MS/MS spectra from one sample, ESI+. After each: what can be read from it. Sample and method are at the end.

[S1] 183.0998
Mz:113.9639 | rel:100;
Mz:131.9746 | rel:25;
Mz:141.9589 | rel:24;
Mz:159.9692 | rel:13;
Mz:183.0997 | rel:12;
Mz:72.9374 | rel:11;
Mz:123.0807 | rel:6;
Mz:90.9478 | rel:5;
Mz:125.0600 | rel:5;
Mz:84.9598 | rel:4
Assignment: Likely inorganic or metal-containing ion. This scan alone may not settle the call. Confidence 0.78. Elutes at 1.1 min.

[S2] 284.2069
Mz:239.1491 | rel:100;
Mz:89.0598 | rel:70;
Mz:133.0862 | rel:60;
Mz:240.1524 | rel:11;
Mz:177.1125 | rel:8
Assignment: [M+NH4]+ of C12H26O6; best candidate, uncertain: 3,6,9,12,15-Pentaoxaheptadecan-1-ol, CCOCCOCCOCCOCCOCCO. Likely class: Organooxygen compounds. Confidence 0.54. Elutes at 1.0 min.
Ranked candidates for C12H26O6 [M+NH4]+: 3,6,9,12,15-Pentaoxaheptadecan-1-ol, CCOCCOCCOCCOCCOCCO (0.54) | none of these (0.46)
Assigned peaks: 89.0598 C4H9O2+ | 133.0862 C6H13O3+ | 239.1491 C10H23O6+ (C2H7N lost)

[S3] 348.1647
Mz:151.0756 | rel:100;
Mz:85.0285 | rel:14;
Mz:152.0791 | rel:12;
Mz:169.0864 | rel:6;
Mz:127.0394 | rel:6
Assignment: [M+NH4]+ of C15H22O8; probably COc1cc(CCO)ccc1OC1OC(CO)C(O)C(O)C1O or a near isomer. Likely class: Organooxygen compounds. Confidence 0.80. Elutes at 1.1 min.
Ranked candidates for C15H22O8 [M+NH4]+: COc1cc(CCO)ccc1OC1OC(CO)C(O)C(O)C1O (0.12) | COc1cc(CCOC2OC(CO)C(O)C(O)C2O)ccc1O (0.08) | COc1ccc(CCO)cc1OC1OC(CO)C(O)C(O)C1O (in silico) (0.03) | none of these (0.77)
Assigned peaks: 85.0285 C4H5O2+ | 127.0394 C6H7O3+ | 151.0756 C9H11O2+ | 169.0864 C9H13O3+

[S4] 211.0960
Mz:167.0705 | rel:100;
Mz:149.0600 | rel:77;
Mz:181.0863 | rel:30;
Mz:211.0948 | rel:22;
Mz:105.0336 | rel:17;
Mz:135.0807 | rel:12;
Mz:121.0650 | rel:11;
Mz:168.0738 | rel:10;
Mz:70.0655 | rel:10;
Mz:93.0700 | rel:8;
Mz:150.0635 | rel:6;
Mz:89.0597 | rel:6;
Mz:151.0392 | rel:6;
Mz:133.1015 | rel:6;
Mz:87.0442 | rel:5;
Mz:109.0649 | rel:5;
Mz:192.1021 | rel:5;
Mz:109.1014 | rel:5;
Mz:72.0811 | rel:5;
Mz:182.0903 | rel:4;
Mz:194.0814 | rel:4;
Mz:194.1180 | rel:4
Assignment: Best ion formula, uncertain: C11H15O4+. This scan alone may not settle the call. Confidence 0.83. Elutes at 0.9 min.
Assigned peaks: 87.0442 C4H7O2+ | 89.0597 C4H9O2+ | 93.0700 C7H9+ | 105.0336 C7H5O+ | 109.0649 C7H9O+ | 109.1014 C8H13+ | 121.0650 C8H9O+ (C3H6O3 lost) | 133.1015 C10H13+ (CH2O4 lost) | 135.0807 C9H11O+ (C2H4O3 lost) | 149.0600 C9H9O2+ (C2H6O2 lost) | 151.0392 C8H7O3+ (C3H8O lost) | 167.0705 C9H11O3+ (C2H4O lost) | 181.0863 C10H13O3+ (CH2O lost) | 211.0948 C11H15O4+ (precursor)

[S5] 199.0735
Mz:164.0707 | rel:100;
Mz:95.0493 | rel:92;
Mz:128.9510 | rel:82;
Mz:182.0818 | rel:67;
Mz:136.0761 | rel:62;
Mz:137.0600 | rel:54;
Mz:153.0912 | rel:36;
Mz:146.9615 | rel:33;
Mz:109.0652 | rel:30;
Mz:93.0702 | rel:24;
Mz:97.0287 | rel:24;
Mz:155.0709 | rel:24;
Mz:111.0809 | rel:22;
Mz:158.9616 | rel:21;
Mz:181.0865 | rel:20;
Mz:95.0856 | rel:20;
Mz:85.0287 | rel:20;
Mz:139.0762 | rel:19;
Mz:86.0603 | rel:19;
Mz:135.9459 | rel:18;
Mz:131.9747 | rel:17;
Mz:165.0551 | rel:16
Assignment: Low-mass fragments fit 155.0709 C8H11O3+, 136.0761 C8H10NO+, 111.0809 C7H11O+, 109.0652 C7H9O+, 97.0287 C5H5O2+, 95.0856 C7H11+, 95.0493 C6H7O+, 93.0702 C7H9+, 86.0603 C4H8NO+, 85.0287 C4H5O2+. Possible markers: 136.0761 (tyrosine immonium). Elutes at 1.0 min.

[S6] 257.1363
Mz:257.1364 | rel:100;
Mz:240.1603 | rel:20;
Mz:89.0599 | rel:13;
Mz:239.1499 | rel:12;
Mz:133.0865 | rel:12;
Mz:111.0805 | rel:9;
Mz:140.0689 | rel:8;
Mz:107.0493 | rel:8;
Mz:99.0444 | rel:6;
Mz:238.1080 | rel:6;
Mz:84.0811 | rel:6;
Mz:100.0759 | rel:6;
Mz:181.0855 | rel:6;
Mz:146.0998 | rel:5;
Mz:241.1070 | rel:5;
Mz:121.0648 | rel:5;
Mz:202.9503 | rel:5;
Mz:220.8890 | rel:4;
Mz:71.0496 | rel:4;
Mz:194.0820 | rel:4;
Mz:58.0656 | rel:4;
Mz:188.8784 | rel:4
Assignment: Low-mass fragments fit 133.0865 C6H13O3+, 100.0759 C5H10NO+, 89.0599 C4H9O2+, 84.0811 C5H10N+, 71.0496 C4H7O+, 58.0656 C3H8N+. Possible markers: 133.0865 (polyethylene glycol unit), 89.0599 (polyethylene glycol unit), 84.0811 (lysine or pipecolate immonium). Elutes at 1.0 min.

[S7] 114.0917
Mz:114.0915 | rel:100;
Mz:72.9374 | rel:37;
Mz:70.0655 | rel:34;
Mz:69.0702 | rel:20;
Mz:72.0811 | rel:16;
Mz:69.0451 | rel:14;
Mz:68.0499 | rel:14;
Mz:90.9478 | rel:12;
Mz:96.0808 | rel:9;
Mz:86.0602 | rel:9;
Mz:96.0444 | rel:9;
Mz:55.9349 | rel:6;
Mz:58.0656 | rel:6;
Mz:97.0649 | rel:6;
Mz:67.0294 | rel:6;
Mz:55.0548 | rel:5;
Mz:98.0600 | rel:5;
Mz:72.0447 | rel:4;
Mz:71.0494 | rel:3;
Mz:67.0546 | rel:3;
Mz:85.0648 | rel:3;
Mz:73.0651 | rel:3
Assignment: Ion C6H12NO+, likely [M+H]+ of C6H11NO; structure open. Confidence 0.79. Elutes at 1.0 min.
Ranked candidates for C6H11NO [M+H]+: Caprolactam, OC1=NCCCCC1 (0.13) | 3-iminohexan-2-one, CCCC(=N)C(C)=O (0.05) | none of these (0.82)
Assigned peaks: 55.0548 C4H7+ (C2H5NO lost) | 58.0656 C3H8N+ (C3H4O lost) | 67.0546 C5H7+ (CH5NO lost) | 68.0499 C4H6N+ (C2H6O lost) | 69.0702 C5H9+ (CH3NO lost) | 70.0655 C4H8N+ (C2H4O lost) | 72.0447 C3H6NO+ (C3H6 lost) | 72.0811 C4H10N+ (C2H2O lost) | 73.0651 C4H9O+ (C2H3N lost) | 85.0648 C5H9O+ (CH3N lost) | 86.0602 C4H8NO+ (C2H4 lost) | 96.0808 C6H10N+ (H2O lost) | 97.0649 C6H9O+ (NH3 lost) | 98.0600 C5H8NO+ (CH4 lost) | 114.0915 C6H12NO+ (precursor)

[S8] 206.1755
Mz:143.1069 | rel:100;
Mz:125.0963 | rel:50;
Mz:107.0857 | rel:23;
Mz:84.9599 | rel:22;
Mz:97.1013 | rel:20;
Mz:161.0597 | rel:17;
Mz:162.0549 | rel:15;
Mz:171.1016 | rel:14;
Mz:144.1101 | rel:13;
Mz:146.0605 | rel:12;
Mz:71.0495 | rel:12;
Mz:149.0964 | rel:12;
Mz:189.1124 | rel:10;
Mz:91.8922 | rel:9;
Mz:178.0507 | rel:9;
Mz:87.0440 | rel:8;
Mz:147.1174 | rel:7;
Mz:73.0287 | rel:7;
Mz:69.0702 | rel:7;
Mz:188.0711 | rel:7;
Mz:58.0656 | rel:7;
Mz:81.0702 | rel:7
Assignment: Ion C10H24NO3+, likely [M+NH4]+ of C10H20O3; structure open. Confidence 0.84. Elutes at 1.0 min.
Assigned peaks: 69.0702 C5H9+ | 71.0495 C4H7O+ | 73.0287 C3H5O2+ | 81.0702 C6H9+ | 87.0440 C4H7O2+ | 97.1013 C7H13+ | 107.0857 C8H11+ (C2H13NO3 lost) | 125.0963 C8H13O+ (C2H11NO2 lost) | 143.1069 C8H15O2+ (C2H9NO lost)

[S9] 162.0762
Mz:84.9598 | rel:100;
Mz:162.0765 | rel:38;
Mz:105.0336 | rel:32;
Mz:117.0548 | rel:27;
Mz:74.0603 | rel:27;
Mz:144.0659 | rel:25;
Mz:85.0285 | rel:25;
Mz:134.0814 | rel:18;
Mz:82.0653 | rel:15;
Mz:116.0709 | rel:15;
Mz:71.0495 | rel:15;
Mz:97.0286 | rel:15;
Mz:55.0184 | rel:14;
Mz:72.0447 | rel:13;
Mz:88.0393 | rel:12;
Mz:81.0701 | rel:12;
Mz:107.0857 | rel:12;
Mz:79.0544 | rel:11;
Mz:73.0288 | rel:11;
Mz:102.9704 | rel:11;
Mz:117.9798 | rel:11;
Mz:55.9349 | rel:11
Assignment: The ion is C6H12NO4+. Confidence 0.99. Elutes at 1.1 min.
Assigned peaks: 55.0184 C3H3O+ | 71.0495 C4H7O+ (C2H5NO3 lost) | 72.0447 C3H6NO+ (C3H6O3 lost) | 73.0288 C3H5O2+ (C3H7NO2 lost) | 74.0603 C3H8NO+ (C3H4O3 lost) | 82.0653 C5H8N+ (CH4O4 lost) | 85.0285 C4H5O2+ (C2H7NO2 lost) | 88.0393 C3H6NO2+ (C3H6O2 lost) | 97.0286 C5H5O2+ (CH7NO2 lost) | 116.0709 C5H10NO2+ (CH2O2 lost) | 117.0548 C5H9O3+ (CH3NO lost) | 134.0814 C5H12NO3+ (CO lost) | 144.0659 C6H10NO3+ (H2O lost) | 162.0765 C6H12NO4+ (precursor)

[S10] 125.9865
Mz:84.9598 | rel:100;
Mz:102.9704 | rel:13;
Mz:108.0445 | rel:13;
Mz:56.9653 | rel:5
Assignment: Probably not a sample metabolite as such: calcium adduct ion, CaC3H4NO2+. Confidence 0.65. Elutes at 1.1 min.

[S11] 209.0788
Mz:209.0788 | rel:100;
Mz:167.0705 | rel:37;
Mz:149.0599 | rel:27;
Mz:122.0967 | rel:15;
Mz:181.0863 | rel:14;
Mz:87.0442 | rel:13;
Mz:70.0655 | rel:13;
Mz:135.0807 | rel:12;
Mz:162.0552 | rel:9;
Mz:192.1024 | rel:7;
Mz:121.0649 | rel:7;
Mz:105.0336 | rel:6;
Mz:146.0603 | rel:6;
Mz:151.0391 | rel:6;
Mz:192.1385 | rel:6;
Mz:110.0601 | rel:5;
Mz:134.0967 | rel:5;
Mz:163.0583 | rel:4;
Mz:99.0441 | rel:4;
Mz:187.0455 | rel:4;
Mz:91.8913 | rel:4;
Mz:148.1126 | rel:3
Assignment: Low-mass fragments fit 99.0441 C5H7O2+, 87.0442 C4H7O2+, 70.0655 C4H8N+. Possible markers: 70.0655 (proline immonium). Elutes at 0.9 min.

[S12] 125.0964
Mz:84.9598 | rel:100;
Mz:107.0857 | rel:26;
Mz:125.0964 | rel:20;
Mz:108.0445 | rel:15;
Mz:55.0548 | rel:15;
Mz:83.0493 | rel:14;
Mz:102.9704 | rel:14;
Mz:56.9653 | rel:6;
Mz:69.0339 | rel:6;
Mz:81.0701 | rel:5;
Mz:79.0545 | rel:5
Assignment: Ion C8H13O+, likely [M+H]+ of C8H12O; structure open. Much of the strong signal is not assigned to this ion. Elutes at 0.9 min.

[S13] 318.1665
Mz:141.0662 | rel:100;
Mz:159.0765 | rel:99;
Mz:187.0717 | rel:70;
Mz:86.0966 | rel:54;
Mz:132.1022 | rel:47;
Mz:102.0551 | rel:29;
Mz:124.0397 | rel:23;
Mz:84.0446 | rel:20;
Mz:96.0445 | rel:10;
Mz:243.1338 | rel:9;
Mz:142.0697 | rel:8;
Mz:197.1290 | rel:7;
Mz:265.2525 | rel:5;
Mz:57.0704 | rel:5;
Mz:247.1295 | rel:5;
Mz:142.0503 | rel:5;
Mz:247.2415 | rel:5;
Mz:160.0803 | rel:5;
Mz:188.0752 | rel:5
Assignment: [M+H]+ of C13H23N3O6; a weak lead is Gly-Glu-Leu, CC(C)CC(NC(=O)C(CCC(=O)O)NC(=O)CN)C(=O)O or something close to it. Likely class: Carboxylic acids and derivatives. Confidence 0.51. Elutes at 1.0 min.
Ranked candidates for C13H23N3O6 [M+H]+: Gly-Glu-Leu, CC(C)CC(NC(=O)C(CCC(=O)O)NC(=O)CN)C(=O)O (0.33) | Gly-Glu-Ile, CCC(C)C(NC(=O)C(CCC(=O)O)NC(=O)CN)C(=O)O (0.09) | none of these (0.58)
Assigned peaks: 57.0704 C4H9+ | 84.0446 C4H6NO+ | 86.0966 C5H12N+ | 96.0445 C5H6NO+ | 102.0551 C4H8NO2+ | 124.0397 C6H6NO2+ | 132.1022 C6H14NO2+ | 141.0662 C6H9N2O2+ | 142.0503 C6H8NO3+ | 159.0765 C6H11N2O3+ | 187.0717 C7H11N2O4+ | 197.1290 C10H17N2O2+ | 243.1338 C11H19N2O4+ (C2H5NO2 lost) | 247.1295 C10H19N2O5+ (C3H5NO lost)

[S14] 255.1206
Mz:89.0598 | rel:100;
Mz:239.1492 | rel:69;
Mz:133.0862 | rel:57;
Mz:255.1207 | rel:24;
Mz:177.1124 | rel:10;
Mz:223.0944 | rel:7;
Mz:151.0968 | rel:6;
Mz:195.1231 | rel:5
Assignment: Low-mass fragments fit 151.0968 C6H15O4+, 133.0862 C6H13O3+, 89.0598 C4H9O2+. Possible markers: 133.0862 (polyethylene glycol unit), 89.0598 (polyethylene glycol unit). Elutes at 1.0 min.

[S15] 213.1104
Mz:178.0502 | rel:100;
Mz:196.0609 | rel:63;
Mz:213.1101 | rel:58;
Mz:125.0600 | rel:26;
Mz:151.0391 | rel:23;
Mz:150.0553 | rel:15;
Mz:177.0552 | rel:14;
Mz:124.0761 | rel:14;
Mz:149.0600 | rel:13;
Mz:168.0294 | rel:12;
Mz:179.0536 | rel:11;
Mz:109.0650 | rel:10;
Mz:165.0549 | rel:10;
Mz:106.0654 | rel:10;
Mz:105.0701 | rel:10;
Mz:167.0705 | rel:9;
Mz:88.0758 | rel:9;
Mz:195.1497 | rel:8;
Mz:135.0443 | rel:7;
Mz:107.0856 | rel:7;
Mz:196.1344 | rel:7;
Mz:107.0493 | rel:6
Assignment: Best ion formula, uncertain: C9H18NaO4+. This spectrum alone may not be enough to confirm it. Much of the strong signal is not assigned to this ion. Elutes at 1.1 min.

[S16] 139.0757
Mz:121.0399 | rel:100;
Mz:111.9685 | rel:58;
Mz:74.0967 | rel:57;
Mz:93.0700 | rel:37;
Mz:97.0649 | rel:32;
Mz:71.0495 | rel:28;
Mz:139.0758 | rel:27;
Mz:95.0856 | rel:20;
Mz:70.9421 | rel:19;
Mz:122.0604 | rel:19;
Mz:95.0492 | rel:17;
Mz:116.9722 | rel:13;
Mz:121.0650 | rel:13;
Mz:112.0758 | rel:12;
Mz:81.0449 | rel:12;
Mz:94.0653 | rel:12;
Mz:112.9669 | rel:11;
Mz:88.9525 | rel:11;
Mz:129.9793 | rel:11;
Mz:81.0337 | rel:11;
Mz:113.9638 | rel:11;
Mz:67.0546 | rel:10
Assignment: The ion is C8H11O2+. This scan alone may not settle the call. Elutes at 1.0 min.

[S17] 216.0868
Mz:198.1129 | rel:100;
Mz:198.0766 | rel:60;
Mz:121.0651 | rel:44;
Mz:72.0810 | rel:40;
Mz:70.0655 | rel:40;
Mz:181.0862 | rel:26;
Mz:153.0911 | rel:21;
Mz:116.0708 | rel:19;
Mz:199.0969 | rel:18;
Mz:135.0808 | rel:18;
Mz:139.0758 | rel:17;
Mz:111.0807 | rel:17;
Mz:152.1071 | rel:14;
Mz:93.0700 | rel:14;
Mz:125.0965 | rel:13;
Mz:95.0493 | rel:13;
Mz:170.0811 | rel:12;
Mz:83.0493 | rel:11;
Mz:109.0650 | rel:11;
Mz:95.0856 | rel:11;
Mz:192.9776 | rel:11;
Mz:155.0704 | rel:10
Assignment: Ion C9H14NO5+, likely [M+H]+ of C9H13NO5; structure open. Confidence 0.80. Elutes at 0.9 min.
Ranked candidates for C9H13NO5 [M+H]+: Succinyl-L-proline, O=C(O)CCC(=O)N1CCCC1C(=O)O (0.21) | CC1CC(=O)C(CC(=O)O)C1C[N+](=O)[O-] (0.08) | none of these (0.71)
Assigned peaks: 70.0655 C4H8N+ | 72.0810 C4H10N+ | 83.0493 C5H7O+ | 93.0700 C7H9+ | 95.0493 C6H7O+ | 95.0856 C7H11+ | 109.0650 C7H9O+ | 111.0807 C7H11O+ | 116.0708 C5H10NO2+ | 121.0651 C8H9O+ (CH5NO4 lost) | 125.0965 C8H13O+ (CHNO4 lost) | 139.0758 C8H11O2+ (CH3NO3 lost) | 155.0704 C8H11O3+ (CH3NO2 lost) | 170.0811 C8H12NO3+ (CH2O2 lost) | 198.0766 C9H12NO4+ (H2O lost)

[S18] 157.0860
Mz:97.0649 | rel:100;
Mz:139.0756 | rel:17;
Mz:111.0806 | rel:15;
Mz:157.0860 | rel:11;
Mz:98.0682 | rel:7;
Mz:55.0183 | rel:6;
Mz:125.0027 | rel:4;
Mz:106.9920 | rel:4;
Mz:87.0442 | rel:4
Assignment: Ion C8H13O3+, likely [M+H]+ of C8H12O3; structure open. Confidence 0.87. Elutes at 0.9 min.
Ranked candidates for C8H12O3 [M+H]+: 6-(2-oxopropyl)oxan-2-one, CC(=O)CC1CCCC(=O)O1 (0.14) | 5-butanoyloxolan-2-one, CCCC(=O)C1CCC(=O)O1 (0.08) | 3-(3-oxobutyl)oxolan-2-one, CC(=O)CCC1CCOC1=O (0.04) | none of these (0.74)
Assigned peaks: 55.0183 C3H3O+ | 87.0442 C4H7O2+ (C4H6O lost) | 97.0649 C6H9O+ (C2H4O2 lost) | 111.0806 C7H11O+ (CH2O2 lost) | 139.0756 C8H11O2+ (H2O lost) | 157.0860 C8H13O3+ (precursor)

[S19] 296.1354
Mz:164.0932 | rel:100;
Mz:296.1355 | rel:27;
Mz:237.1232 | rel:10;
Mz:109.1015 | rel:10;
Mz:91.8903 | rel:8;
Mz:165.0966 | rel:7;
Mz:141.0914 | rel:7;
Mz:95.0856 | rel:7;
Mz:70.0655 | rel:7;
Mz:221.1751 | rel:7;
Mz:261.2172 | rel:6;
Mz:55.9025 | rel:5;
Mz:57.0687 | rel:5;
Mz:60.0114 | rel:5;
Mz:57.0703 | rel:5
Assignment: Ion C12H18N5O4+, likely [M+H]+ of C12H17N5O4; structure open. Likely class: Purine nucleosides. Confidence 0.88. Elutes at 1.1 min.
Ranked candidates for C12H17N5O4 [M+H]+: N6,N6-Dimethyladenosine, CN(C)c1ncnc2c1ncn2C1OC(CO)C(O)C1O (0.43) | n6-ethyladenosine, CCNc1ncnc2c1ncn2C1OC(CO)C(O)C1O (0.05) | none of these (0.52)
Assigned peaks: 57.0703 C4H9+ | 70.0655 C4H8N+ | 95.0856 C7H11+ | 109.1015 C8H13+ | 141.0914 C8H13O2+ | 164.0932 C7H10N5+ | 296.1355 C12H18N5O4+ (precursor)

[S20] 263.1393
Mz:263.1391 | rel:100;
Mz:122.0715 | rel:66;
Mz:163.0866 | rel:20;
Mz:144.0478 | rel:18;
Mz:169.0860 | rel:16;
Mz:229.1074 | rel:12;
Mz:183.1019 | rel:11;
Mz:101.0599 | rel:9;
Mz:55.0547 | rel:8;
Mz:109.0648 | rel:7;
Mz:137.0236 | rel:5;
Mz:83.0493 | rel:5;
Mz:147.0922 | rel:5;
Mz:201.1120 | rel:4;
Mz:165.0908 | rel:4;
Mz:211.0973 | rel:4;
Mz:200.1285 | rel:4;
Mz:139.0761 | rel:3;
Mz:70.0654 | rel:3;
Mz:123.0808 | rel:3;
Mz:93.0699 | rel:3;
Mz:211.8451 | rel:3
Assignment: Best ion formula, uncertain: C14H19N2O3+. This scan alone may not settle the call. Elutes at 0.8 min.

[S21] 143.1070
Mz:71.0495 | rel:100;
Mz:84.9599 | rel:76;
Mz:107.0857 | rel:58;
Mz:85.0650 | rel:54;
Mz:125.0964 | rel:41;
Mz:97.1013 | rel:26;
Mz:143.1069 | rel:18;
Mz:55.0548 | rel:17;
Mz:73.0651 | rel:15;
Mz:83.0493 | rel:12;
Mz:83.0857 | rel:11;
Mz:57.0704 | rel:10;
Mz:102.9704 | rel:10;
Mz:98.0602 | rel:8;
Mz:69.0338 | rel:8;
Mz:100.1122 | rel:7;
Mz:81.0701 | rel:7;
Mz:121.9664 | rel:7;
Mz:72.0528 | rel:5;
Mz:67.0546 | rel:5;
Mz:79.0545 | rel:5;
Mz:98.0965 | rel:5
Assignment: Ion C8H15O2+, likely [M+H]+ of C8H14O2; structure open. Confidence 0.88. Elutes at 0.9 min.
Assigned peaks: 55.0548 C4H7+ (C4H8O2 lost) | 57.0704 C4H9+ (C4H6O2 lost) | 67.0546 C5H7+ (C3H8O2 lost) | 69.0338 C4H5O+ (C4H10O lost) | 71.0495 C4H7O+ (C4H8O lost) | 73.0651 C4H9O+ (C4H6O lost) | 79.0545 C6H7+ (C2H8O2 lost) | 81.0701 C6H9+ (C2H6O2 lost) | 83.0493 C5H7O+ (C3H8O lost) | 83.0857 C6H11+ (C2H4O2 lost) | 85.0650 C5H9O+ (C3H6O lost) | 97.1013 C7H13+ (CH2O2 lost) | 107.0857 C8H11+ (2 H2O lost) | 125.0964 C8H13O+ (H2O lost) | 143.1069 C8H15O2+ (precursor)

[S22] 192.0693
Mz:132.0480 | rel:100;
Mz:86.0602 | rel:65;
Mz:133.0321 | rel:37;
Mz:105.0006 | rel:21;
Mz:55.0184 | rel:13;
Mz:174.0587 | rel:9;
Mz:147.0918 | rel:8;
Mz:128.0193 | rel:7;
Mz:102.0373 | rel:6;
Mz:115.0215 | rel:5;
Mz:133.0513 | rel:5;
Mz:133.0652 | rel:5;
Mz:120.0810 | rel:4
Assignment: Likely 3-(2-acetamidoethylsulfanyl)propanoic acid, CC(=O)NCCSCCC(=O)O (C7H13NO3S, [M+H]+). Likely class: Carboxylic acids and derivatives. Confidence 0.72. Elutes at 0.9 min.
Ranked candidates for C7H13NO3S [M+H]+: 3-(2-acetamidoethylsulfanyl)propanoic acid, CC(=O)NCCSCCC(=O)O (0.72) | none of these (0.28)
Assigned peaks: 55.0184 C3H3O+ | 86.0602 C4H8NO+ from *CCNC(C)=O | 102.0373 C4H8NS+ (C3H6O3 lost) | 105.0006 C3H5O2S+ (C4H9NO lost) | 115.0215 C5H7OS+ (C2H7NO2 lost) | 132.0480 C5H10NOS+ from *CSCCNC(C)=O | 133.0321 C5H9O2S+ from *CCSCCC(=O)O | 174.0587 C7H12NO2S+ (H2O lost)

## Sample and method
Source: Homo sapiens
Mass spectrometer: Q Exactive
Study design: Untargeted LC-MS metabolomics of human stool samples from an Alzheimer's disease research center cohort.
Material: stool
Title: U19 Stanford ADRC Samples
Keywords: metabolomics, stool samples
